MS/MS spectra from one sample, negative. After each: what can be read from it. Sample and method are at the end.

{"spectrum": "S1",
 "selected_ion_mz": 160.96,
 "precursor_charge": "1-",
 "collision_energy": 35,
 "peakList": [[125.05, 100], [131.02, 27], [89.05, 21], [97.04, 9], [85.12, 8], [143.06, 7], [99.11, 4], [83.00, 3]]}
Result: The ion is C6H3Cl2O-. This scan alone may not settle the call. RT 2027 s.

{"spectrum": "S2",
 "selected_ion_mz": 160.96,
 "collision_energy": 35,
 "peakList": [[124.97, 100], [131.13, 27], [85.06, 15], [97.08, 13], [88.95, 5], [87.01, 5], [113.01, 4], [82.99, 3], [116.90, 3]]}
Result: Ion formula probably C6H3Cl2O-. This scan alone may not settle the call. RT 2038 s.

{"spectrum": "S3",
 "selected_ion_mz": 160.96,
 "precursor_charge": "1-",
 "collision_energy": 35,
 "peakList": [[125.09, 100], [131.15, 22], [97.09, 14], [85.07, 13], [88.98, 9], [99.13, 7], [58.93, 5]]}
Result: The ion is C6H3Cl2O-. This scan alone may not settle the call. RT 2029 s.

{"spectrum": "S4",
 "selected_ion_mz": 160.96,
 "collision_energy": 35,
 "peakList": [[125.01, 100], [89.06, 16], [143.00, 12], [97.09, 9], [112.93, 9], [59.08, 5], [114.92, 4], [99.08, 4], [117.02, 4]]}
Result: The ion is C6H3Cl2O-. This scan alone may not settle the call. RT 2024 s.

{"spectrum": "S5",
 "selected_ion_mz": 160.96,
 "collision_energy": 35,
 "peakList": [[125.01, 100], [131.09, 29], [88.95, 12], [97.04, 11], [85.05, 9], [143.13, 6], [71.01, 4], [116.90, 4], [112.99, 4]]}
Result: Ion formula probably C6H3Cl2O-. This scan alone may not settle the call. RT 2045 s.

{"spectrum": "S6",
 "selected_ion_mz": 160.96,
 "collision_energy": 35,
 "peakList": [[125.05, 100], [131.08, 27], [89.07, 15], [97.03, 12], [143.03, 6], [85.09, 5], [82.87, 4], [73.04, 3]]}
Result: Ion formula probably C6H3Cl2O-. This scan alone may not settle the call. RT 2032 s.

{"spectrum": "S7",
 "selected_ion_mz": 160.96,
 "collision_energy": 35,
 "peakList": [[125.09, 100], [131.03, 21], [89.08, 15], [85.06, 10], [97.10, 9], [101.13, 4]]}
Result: Ion formula probably C6H3Cl2O-. This scan alone may not settle the call. RT 2043 s.

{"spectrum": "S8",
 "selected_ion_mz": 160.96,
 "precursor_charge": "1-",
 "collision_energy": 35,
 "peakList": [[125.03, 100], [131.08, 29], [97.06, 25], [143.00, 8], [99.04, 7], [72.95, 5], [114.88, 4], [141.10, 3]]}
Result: Ion formula probably C6H3Cl2O-. This scan alone may not settle the call. RT 2041 s.

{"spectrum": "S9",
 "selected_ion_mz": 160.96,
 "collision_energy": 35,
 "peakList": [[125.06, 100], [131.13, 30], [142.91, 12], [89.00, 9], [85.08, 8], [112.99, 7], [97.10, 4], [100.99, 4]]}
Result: The ion is C6H3Cl2O-. This scan alone may not settle the call. RT 2018 s.

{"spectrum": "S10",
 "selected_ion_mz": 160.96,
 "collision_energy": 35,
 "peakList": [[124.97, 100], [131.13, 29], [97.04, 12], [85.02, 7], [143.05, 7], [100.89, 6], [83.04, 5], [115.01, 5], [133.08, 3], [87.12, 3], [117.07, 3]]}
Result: The ion is C6H3Cl2O-. This scan alone may not settle the call. RT 2031 s.

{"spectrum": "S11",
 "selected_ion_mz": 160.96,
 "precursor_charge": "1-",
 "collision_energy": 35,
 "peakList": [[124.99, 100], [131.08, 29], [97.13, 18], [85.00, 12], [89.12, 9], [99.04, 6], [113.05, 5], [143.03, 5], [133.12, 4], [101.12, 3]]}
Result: Ion formula probably C6H3Cl2O-. This scan alone may not settle the call. RT 2036 s.

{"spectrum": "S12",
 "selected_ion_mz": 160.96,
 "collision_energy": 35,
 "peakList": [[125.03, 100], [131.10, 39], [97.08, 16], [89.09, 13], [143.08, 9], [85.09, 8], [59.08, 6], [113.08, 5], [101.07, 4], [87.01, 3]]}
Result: The ion is C6H3Cl2O-. This scan alone may not settle the call. RT 2020 s.

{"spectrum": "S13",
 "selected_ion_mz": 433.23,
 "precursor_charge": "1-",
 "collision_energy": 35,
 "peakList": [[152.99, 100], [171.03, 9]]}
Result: Ion formula probably C21H38O7P-. RT 2017 s.

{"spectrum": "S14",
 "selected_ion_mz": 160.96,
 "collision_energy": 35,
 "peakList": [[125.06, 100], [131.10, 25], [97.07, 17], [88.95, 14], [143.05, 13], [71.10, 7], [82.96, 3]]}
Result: Ion formula probably C6H3Cl2O-. This scan alone may not settle the call. RT 2040 s.

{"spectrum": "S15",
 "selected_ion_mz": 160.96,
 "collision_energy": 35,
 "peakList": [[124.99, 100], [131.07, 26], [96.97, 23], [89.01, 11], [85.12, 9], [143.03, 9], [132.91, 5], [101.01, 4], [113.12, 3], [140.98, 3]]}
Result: The ion is C6H3Cl2O-. This scan alone may not settle the call. RT 2022 s.

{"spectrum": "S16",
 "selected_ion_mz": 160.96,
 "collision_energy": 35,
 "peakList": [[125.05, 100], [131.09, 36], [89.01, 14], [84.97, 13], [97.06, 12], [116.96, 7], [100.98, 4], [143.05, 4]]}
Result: Ion formula probably C6H3Cl2O-. This scan alone may not settle the call. RT 2034 s.

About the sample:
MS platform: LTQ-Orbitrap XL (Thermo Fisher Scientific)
Run details: blank or medium control
Title: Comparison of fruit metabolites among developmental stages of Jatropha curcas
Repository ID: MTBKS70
